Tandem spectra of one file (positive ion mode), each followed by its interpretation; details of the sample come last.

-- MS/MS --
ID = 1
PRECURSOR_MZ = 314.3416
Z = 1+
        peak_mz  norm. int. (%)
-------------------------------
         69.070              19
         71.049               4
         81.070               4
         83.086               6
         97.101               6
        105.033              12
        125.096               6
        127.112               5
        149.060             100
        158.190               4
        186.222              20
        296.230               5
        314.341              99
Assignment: Ion formula probably C20H44NO+. This scan alone may not settle the call. Eluted at 342 s.

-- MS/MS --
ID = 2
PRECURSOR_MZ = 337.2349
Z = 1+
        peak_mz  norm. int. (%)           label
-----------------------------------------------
         57.070               1         C4H9+
         69.070               2         C5H9+
         71.086               2        C5H11+
         81.070               2         C6H9+
         83.086               1        C6H11+
         85.065               1        C5H9O+
         93.070               2         C7H9+
         95.086               2        C7H11+
        107.085               2        C8H11+
        109.065               1        C7H9O+
        109.101               1        C8H13+
        111.080               1       C7H11O+
        119.085               1        C9H11+
        121.101               2        C9H13+
        125.096               1       C8H13O+
        185.153               1     C11H21O2+
        186.157               2
        301.216               1
        307.235               2
        319.190               2
        319.226               2
        337.235             100 C18H34NaO4+ precursor
Assignment: Likely formula C18H34O4 ([M+Na]+, ion C18H34NaO4+). This scan alone may not settle the call. (p = 0.87). Eluted at 344 s.

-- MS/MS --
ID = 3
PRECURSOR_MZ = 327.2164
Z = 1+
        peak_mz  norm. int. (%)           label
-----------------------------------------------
         55.055              30         C4H7+
         67.054              23         C5H7+
         69.070              24         C5H9+
         81.070              37         C6H9+
         83.049              29        C5H7O+
         83.085              35        C6H11+
         89.060              29
         95.085              42        C7H11+
         97.101              36        C7H13+
        101.060             100       C5H9O2+
        107.086              31        C8H11+
        109.101              24        C8H13+
        111.044              99       C6H7O2+
        113.096              29       C7H13O+
        121.101              26        C9H13+
        125.096              34       C8H13O+
        129.055              75       C6H9O3+
        137.060              40       C8H9O2+
        147.065              43      C6H11O4+
        163.148              41       C12H19+
        181.159              37      C12H21O+
        245.069              26
Assignment: Ion formula probably C18H31O5+. (p = 0.85). Eluted at 344 s.

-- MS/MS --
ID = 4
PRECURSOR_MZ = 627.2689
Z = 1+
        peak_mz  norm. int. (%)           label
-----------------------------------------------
         59.049               5        C3H7O+
         83.085               4        C6H11+
         97.101               4        C7H13+
        125.096              10       C8H13O+
        175.097               4      C8H15O4+
        189.112              10      C9H17O4+
        213.112              40     C11H17O4+
        227.128              71     C12H19O4+
        228.131               5
        231.054              11
        245.069              25
        249.064               6
        263.080              17
        268.086               5
        301.095               8
        439.164              35   C27H23N2O4+
        440.168               4
        453.179              16   C28H25N2O4+
        457.174              12   C27H25N2O5+
        471.190               4   C28H27N2O5+
        480.191               6
        627.267             100 C36H39N2O8+ precursor
Assignment: Tentatively Coumarin 314, CCOC(=O)c1cc2cc3c4c(c2oc1=O)CCCN4CCC3 (C18H19NO4, [2M+H]+). Another ion of the same compound would help confirm this. (p = 0.60). Eluted at 336 s.

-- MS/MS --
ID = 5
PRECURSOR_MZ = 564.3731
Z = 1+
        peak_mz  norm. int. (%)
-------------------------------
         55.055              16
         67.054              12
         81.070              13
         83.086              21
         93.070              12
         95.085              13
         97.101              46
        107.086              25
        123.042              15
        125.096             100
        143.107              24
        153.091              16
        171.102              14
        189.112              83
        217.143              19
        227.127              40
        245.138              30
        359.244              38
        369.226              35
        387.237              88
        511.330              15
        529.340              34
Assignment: Candidate ion formulas, none certain: C28H54NO10+, score 0.57. Assuming C28H54NO10+: assigned ions: 387.237 C20H35O7+, 359.244 C19H35O6+, 245.138 C12H21O5+, 227.127 C12H19O4+, 217.143 C11H21O4+, 189.112 C9H17O4+, 171.102 C9H15O3+, 153.091 C9H13O2+, 143.107 C8H15O2+, 125.096 C8H13O+, 107.086 C8H11+, 97.101 C7H13+, 95.085 C7H11+, 93.070 C7H9+, 83.086 C6H11+, 81.070 C6H9+, 67.054 C5H7+, 55.055 C4H7+. Eluted at 335 s.

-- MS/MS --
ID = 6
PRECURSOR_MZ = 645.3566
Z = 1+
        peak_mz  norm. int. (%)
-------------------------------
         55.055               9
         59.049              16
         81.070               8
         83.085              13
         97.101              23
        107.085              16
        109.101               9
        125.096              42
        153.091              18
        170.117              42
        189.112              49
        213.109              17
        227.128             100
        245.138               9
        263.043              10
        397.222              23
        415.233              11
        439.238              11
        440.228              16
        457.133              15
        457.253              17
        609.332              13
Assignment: Small ions: 170.117 C9H16NO2+, 153.091 C9H13O2+, 125.096 C8H13O+, 109.101 C8H13+, 107.085 C8H11+, 97.101 C7H13+, 83.085 C6H11+, 81.070 C6H9+, 59.049 C3H7O+, 55.055 C4H7+. Eluted at 338 s.

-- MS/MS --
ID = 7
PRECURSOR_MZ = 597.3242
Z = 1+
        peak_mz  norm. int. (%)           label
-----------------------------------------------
         55.055               1         C4H7+
         79.054               1         C6H7+
         81.070               1         C6H9+
         83.085               1        C6H11+
         97.101               5        C7H13+
        107.085               1        C8H11+
        125.096               7       C8H13O+
        171.101               1      C9H15O3+
        183.099               5    C8H16NaO3+
        189.112               5      C9H17O4+
        211.094              13    C9H16NaO4+
        227.128               8     C12H19O4+
        249.110               2   C12H18NaO4+
        387.237               2     C20H35O7+
        409.219              20   C20H34NaO7+
        410.222               3
        437.214              10   C21H34NaO8+
        438.218               1
        597.324             100 C29H50NaO11+ precursor
Assignment: Ion formula probably C29H50NaO11+. Eluted at 340 s.

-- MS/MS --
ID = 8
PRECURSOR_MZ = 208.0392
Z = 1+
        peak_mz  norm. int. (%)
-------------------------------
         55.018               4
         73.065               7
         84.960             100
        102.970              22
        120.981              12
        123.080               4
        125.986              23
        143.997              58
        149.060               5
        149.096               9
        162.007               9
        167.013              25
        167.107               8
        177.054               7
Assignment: Likely inorganic or metal-containing ion. This scan alone may not settle the call. (p = 0.78). Eluted at 339 s.

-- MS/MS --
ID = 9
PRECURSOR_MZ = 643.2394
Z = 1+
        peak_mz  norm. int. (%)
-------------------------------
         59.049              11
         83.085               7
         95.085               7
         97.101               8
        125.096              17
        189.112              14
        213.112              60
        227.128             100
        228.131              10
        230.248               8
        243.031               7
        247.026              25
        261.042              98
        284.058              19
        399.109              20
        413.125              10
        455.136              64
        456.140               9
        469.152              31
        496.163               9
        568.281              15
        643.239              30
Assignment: Candidate ion formulas, none certain: C34H35N4O9+, score 0.09. Small ions: 125.096 C8H13O+, 97.101 C7H13+, 95.085 C7H11+, 83.085 C6H11+, 59.049 C3H7O+. Eluted at 337 s.

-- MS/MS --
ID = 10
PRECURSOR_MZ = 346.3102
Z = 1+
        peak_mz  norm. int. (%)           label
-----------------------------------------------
         58.065               9        C3H8N+
         91.054              32         C7H7+
        101.060               3
        111.044               3
        129.055               3
        147.065               3
        163.148               1       C12H19+
        181.158               2      C12H21O+
        199.169               1
        254.248              23 C16H32NO+ (loss of C7H8)
        255.251               2
        346.310             100 C23H40NO+ precursor
Assignment: [M]+ of C23H40NO; a weak lead is CC(=O)CCCCCCCCCCCC[N+](C)(C)Cc1ccccc1 or something close to it. Class: Benzene and substituted derivatives. (p = 0.69). Eluted at 343 s.
Structure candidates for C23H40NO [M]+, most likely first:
  CC(=O)CCCCCCCCCCCC[N+](C)(C)Cc1ccccc1 0.69
  other 0.31

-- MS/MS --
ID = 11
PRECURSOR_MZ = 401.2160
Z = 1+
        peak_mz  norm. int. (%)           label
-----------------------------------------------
         55.055              33         C4H7+
         67.054               8         C5H7+
         69.070              13         C5H9+
         83.085             100        C6H11+
         97.101              56        C7H13+
        101.060              10       C5H9O2+
        107.085              14        C8H11+
        111.044              16       C6H7O2+
        111.080              47       C7H11O+
        125.096              73       C8H13O+
        129.054              23       C6H9O3+
        129.091               9      C7H13O2+
        147.065              17      C6H11O4+
        157.086              16      C8H13O3+
        175.096              64      C8H15O4+
        183.101              11     C10H15O3+
        189.112              58      C9H17O4+
        201.112              32     C10H17O4+
        213.112              27     C11H17O4+
        227.128              33     C12H19O4+
        383.206              13 C20H31O7+ (loss of H2O)
        401.217              95 C20H33O8+ precursor
Assignment: Ion formula probably C20H33O8+. (p = 0.70). Eluted at 335 s.

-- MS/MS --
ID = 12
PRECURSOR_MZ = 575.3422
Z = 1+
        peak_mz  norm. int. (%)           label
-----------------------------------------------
         55.055              11         C4H7+
         67.054               7         C5H7+
         79.054               7         C6H7+
         83.085              15        C6H11+
         97.101              53        C7H13+
        107.085              16        C8H11+
        125.096              86       C8H13O+
        135.080               8       C9H11O+
        143.107              11      C8H15O2+
        153.091              15      C9H13O2+
        171.101              20      C9H15O3+
        189.112             100      C9H17O4+
        227.128              82     C12H19O4+
        228.131               6
        245.138              22     C12H21O5+
        369.227              44     C20H33O6+
        387.237              57     C20H35O7+
        388.241               6
        397.222              12     C21H33O7+
        415.232              31     C21H35O8+
        539.321              26 C29H47O9+ (loss of 2 H2O)
        557.332              21 C29H49O10+ (loss of H2O)
Assignment: Ion formula probably C29H51O11+. Eluted at 341 s.

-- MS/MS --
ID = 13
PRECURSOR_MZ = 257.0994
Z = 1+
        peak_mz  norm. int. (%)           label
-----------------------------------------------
         69.070               4         C5H9+
         81.070               5         C6H9+
         95.085               7        C7H11+
        109.101               4        C8H13+
        186.222               6
        225.073               6 C15H13S+ (loss of CH4O)
        240.097              94     C16H16S+•
        241.100               7
        257.099             100 C16H17OS+ precursor
Assignment: Likely formula C16H16OS ([M+H]+, ion C16H17OS+). This scan alone may not settle the call. (p = 0.83). Eluted at 340 s.

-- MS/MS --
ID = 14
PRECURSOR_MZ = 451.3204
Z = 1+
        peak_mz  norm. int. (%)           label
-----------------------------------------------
        268.263             100     C17H34NO+
        269.267              11
        451.320              12 C22H47N2O5S+ precursor
Assignment: Likely formula C22H46N2O5S ([M+H]+, ion C22H47N2O5S+). (p = 0.79). Eluted at 343 s.
Structure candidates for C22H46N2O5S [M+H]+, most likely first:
  CCCCCCCCCCCCCC(=O)NCCC[N+](C)(C)CC(O)CS(=O)(=O)[O-] 0.49
  other 0.51

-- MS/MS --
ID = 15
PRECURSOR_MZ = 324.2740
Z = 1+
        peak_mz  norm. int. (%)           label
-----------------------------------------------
         55.055               6         C4H7+
         57.070              25         C4H9+
         69.070              10         C5H9+
         71.086              40        C5H11+
         83.085               8        C6H11+
         89.060             100       C4H9O2+
         93.070               7         C7H9+
         95.086              12        C7H11+
         99.080               7       C6H11O+
        107.070              10      C4H11O3+
        107.085               8        C8H11+
        109.101               9        C8H13+
        121.101               7        C9H13+
        133.086              52      C6H13O3+
        135.117               7       C10H15+
        151.096               7      C6H15O4+
        153.091               7      C9H13O2+
        177.112              10      C8H17O4+
        184.206              11
        186.222              12      C12H28N+
        195.123              98      C8H19O5+
        307.248              37 C16H35O5+ (loss of NH3)
Assignment: Tentatively CCCCCCCCOCCOCCOCCOCCO (C16H34O5, [M+NH4]+). Class: Organooxygen compounds. (p = 0.64). Eluted at 339 s.
Structure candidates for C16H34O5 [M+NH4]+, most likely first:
  CCCCCCCCOCCOCCOCCOCCO 0.64
  other 0.36

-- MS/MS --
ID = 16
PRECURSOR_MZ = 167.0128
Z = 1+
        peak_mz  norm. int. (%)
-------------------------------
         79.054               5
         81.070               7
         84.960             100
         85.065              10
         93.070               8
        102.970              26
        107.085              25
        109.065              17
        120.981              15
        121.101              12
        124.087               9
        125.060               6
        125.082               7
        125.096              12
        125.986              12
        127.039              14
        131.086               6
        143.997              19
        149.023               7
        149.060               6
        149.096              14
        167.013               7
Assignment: Probably not a sample metabolite as such: calcium adduct ion, CaC5H7N2O2+. (p = 0.54). Eluted at 343 s.

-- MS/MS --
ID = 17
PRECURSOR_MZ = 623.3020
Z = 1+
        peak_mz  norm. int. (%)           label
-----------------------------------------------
         81.070               1         C6H9+
         97.101               3        C7H13+
        107.085               1        C8H11+
        123.080               3       C8H11O+
        125.096               5       C8H13O+
        189.112               4      C9H17O4+
        209.078              29    C9H14NaO4+
        210.082               2
        211.094              10    C9H16NaO4+
        227.128               9     C12H19O4+
        249.110               1   C12H18NaO4+
        435.198              17   C21H32NaO8+
        436.201               2
        437.214              13   C21H34NaO8+
        438.217               2
        623.302             100 C30H48NaO12+ precursor
Assignment: Ion formula probably C30H48NaO12+. (p = 0.58). Eluted at 338 s.

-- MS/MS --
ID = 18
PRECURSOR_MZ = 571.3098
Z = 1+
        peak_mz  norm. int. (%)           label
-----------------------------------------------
         55.054              23         C4H7+
         67.054              15         C5H7+
         83.085              64        C6H11+
         97.101              67        C7H13+
        107.085              19        C8H11+
        111.080              30       C7H11O+
        125.096              97       C8H13O+
        139.075              25      C8H11O2+
        153.091              36      C9H13O2+
        157.086              17      C8H13O3+
        171.101              17      C9H15O3+
        175.096              51      C8H15O4+
        189.112             100      C9H17O4+
        213.112              35     C11H17O4+
        227.127              73     C12H19O4+
        245.138              25     C12H21O5+
        365.195              14     C20H29O6+
        383.206              47     C20H31O7+
        397.222              24     C21H33O7+
        535.289              12 C29H43O9+ (loss of 2 H2O)
        553.300              21 C29H45O10+ (loss of H2O)
        571.310              40 C29H47O11+ precursor
Assignment: Likely formula C29H46O11 ([M+H]+, ion C29H47O11+). (p = 0.76). Eluted at 336 s.

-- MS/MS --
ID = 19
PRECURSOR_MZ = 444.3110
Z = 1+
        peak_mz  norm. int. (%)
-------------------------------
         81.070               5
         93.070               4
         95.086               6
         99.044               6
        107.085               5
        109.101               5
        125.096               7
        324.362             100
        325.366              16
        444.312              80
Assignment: Ion formula probably C27H42NO4+. This spectrum alone may not be enough to confirm it. Some main peaks are unassigned, so the spectrum may be mixed. Eluted at 337 s.

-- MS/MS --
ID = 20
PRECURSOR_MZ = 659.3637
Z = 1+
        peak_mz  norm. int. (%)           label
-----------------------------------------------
         59.049              13        C3H7O+
         67.054              15         C5H7+
         81.070              14         C6H9+
         95.086              14        C7H11+
         97.101              31        C7H13+
        107.086              17        C8H11+
        125.096              49       C8H13O+
        135.117              13       C10H15+
        153.091              13      C9H13O2+
        163.112              27      C11H15O+
        173.096              12      C12H13O+
        189.112              41      C9H17O4+
        191.106              12     C12H15O2+
        227.128             100     C12H19O4+
        245.138              13     C12H21O5+
        265.143              21     C15H21O4+
        397.222              22     C21H33O7+
        415.233              19     C21H35O8+
        435.238              18
        453.249              21
        471.260              16
        605.331              14
Assignment: Ion formula probably C31H56NaO13+. This spectrum alone may not be enough to confirm it. (p = 0.54). Eluted at 339 s.

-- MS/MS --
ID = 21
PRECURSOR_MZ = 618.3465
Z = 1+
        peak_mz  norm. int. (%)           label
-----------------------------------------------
         81.070              10         C6H9+
         95.085               8        C7H11+
         97.101              18        C7H13+
        107.085               6        C8H11+
        123.080              37       C8H11O+
        125.096              34       C8H13O+
        141.091              12      C8H13O2+
        153.091              18      C9H13O2+
        171.101               8      C9H15O3+
        187.096              16      C9H15O4+
        189.112              48      C9H17O4+
        227.128             100     C12H19O4+
        228.131               8
        243.123               7     C12H19O5+
        245.138               6     C12H21O5+
        395.206               8     C21H31O7+
        397.222              32     C21H33O7+
        413.217              61     C21H33O8+
        414.220               7
        415.232              10     C21H35O8+
        583.311              58 C30H47O11+ (loss of H2O + NH3)
        584.314              11
Assignment: Ion formula probably C30H52NO12+. Another ion of the same compound would help confirm this. (p = 0.62). Eluted at 338 s.

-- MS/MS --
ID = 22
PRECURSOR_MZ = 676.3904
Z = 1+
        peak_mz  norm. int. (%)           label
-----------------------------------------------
         59.049              13        C3H7O+
         81.070              16         C6H9+
         89.060              13       C4H9O2+
         95.085              14        C7H11+
         97.101              27        C7H13+
        107.086              22        C8H11+
        125.096              47       C8H13O+
        135.117              15       C10H15+
        163.112              20      C11H15O+
        189.112              43      C9H17O4+
        227.128             100     C12H19O4+
        245.137              14     C12H21O5+
        259.170              15     C17H23O2+
        265.143              25     C15H21O4+
        397.222              19     C21H33O7+
        415.233              23     C21H35O8+
        435.239              17
        453.248              24     C24H37O8+
        471.259              19     C24H39O9+
        605.332              14 C33H49O10+ (loss of H9NO3)
        623.342              16 C33H51O11+ (loss of 2 H2O + NH3)
        676.386              24 C33H58NO13+ precursor
Assignment: Ion formula probably C33H58NO13+. Another ion of the same compound would help confirm this. (p = 0.53). Eluted at 339 s.

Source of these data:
Source given for the study: built environment
MS platform: Q Exactive
Preparation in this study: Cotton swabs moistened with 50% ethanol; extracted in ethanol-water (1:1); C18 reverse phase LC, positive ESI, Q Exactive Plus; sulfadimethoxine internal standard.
This injection: method: C18 positive ESI Q Exactive Plus; setting: research building; extract: 50% ethanol; material: metal surface swab; surface location: garbage_can
Title: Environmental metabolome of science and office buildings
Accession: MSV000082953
